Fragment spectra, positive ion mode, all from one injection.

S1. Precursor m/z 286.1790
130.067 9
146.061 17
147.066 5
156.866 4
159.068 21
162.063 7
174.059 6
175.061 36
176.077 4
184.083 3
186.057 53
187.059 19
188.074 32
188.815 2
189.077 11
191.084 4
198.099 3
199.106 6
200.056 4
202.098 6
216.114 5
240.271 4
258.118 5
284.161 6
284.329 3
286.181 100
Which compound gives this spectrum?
Likely formula C18H23NO2 ([M+H]+, ion C18H24NO2+). Likely class: Quinolines and derivatives. A better scan would help confirm this. Observed at 7.7 min.
Possible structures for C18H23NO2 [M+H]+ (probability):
  1-hydroxy-2-(non-1-en-1-yl)quinolin-4-one, CCCCCCCC=Cc1cc(=O)c2ccccc2n1O: 30%
  CCCCCCCC=Cc1[nH]c2ccccc2c(=O)c1O (in silico): 6%
  something else: 64%
Annotated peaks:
  286.181 = precursor
  191.084 = C15H11+ (C3H13NO2 lost)
  186.057 = C11H8NO2+
  146.061 = C9H8NO+

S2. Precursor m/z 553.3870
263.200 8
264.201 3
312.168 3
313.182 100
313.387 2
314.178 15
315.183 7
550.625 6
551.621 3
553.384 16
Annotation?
Best ion formula, uncertain: C30H58NaO5S+. Observed at 7.7 min.
Possible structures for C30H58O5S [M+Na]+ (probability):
  Didodecyl 3,3'-sulphinylbispropionate, CCCCCCCCCCCCOC(=O)CC[S+]([O-])CCC(=O)OCCCCCCCCCCCC: 37%
  something else: 63%

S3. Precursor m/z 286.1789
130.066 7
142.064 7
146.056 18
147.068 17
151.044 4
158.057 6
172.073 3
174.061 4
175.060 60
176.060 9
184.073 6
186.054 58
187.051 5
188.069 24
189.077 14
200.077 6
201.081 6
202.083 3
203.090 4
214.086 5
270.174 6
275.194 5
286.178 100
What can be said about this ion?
Probably not a sample metabolite as such: calcium adduct ion, CaC15H29NNa+. Observed at 7.6 min.

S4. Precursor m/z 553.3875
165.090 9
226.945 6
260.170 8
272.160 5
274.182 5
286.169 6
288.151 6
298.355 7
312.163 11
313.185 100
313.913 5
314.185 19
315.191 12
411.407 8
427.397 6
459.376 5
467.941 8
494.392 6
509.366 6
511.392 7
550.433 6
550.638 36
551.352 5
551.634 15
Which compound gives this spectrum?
Best ion formula, uncertain: C33H54NaO5+. Much of the strong signal is not assigned to this ion. Observed at 7.7 min.

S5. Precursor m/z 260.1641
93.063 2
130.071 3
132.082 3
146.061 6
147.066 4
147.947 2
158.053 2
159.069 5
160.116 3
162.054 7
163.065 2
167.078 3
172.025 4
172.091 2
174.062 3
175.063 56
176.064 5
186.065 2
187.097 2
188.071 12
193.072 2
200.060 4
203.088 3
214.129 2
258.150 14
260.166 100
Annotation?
Likely formula C16H21NO2 ([M+H]+, ion C16H22NO2+). Observed at 7.8 min.
Possible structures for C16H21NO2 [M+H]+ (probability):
  2-heptyl-3-hydroxy-4(1H)-Quinolone, CCCCCCCc1nc2ccccc2c(O)c1O: 24%
  something else: 76%
Annotated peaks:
  260.166 = precursor
  188.071 = C11H10NO2+ (C5H12 lost)
  162.054 = C9H8NO2+ (C7H14 lost)
  146.061 = C9H8NO+
  132.082 = C9H10N+

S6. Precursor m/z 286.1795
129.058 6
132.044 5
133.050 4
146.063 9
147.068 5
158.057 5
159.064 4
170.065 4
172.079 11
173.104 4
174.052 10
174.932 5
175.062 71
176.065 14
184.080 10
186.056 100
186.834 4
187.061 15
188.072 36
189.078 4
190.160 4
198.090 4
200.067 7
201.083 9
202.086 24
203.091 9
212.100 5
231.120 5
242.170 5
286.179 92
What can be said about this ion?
Probably not a sample metabolite as such: calcium adduct ion, CaC15H29NNa+. Observed at 7.7 min.

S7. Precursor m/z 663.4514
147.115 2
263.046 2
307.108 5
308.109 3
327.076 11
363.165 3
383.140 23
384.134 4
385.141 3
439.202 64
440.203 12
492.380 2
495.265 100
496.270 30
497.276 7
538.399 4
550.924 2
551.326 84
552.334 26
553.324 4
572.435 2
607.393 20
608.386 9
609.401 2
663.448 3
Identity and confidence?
Likely Tris(2,4-di-tert-butylphenyl)phosphate, CC(C)(C)c1ccc(OP(=O)(Oc2ccc(C(C)(C)C)cc2C(C)(C)C)Oc2ccc(C(C)(C)C)cc2C(C)(C)C)c(C(C)(C)C)c1 (C42H63O4P, [M+H]+). Likely class: Organic phosphoric acids and derivatives. Observed at 7.3 min.
Possible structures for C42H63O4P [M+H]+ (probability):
  Tris(2,4-di-tert-butylphenyl)phosphate, CC(C)(C)c1ccc(OP(=O)(Oc2ccc(C(C)(C)C)cc2C(C)(C)C)Oc2ccc(C(C)(C)C)cc2C(C)(C)C)c(C(C)(C)C)c1: 84%
  something else: 16%
Annotated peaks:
  663.448 = precursor
  607.393 = C38H56O4P+ (C4H8 lost)
  551.326 = C34H48O4P+
  495.265 = C30H40O4P+
  439.202 = C26H32O4P+
  383.140 = C22H24O4P+
  327.076 = C18H16O4P+

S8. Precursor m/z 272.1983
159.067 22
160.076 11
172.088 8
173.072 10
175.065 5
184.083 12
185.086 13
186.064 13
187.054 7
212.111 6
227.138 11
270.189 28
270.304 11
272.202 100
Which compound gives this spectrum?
Probably not a sample metabolite as such: magnesium adduct ion, MgC13H27N3Na+. A better scan would help confirm this. Observed at 7.6 min.

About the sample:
Organism or sample type: Pseudomonas aeruginosa
Acquired on: microTOF LC
Genotype: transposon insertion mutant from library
Strain: PA14
Extract: ethyl acetate/methanol
Data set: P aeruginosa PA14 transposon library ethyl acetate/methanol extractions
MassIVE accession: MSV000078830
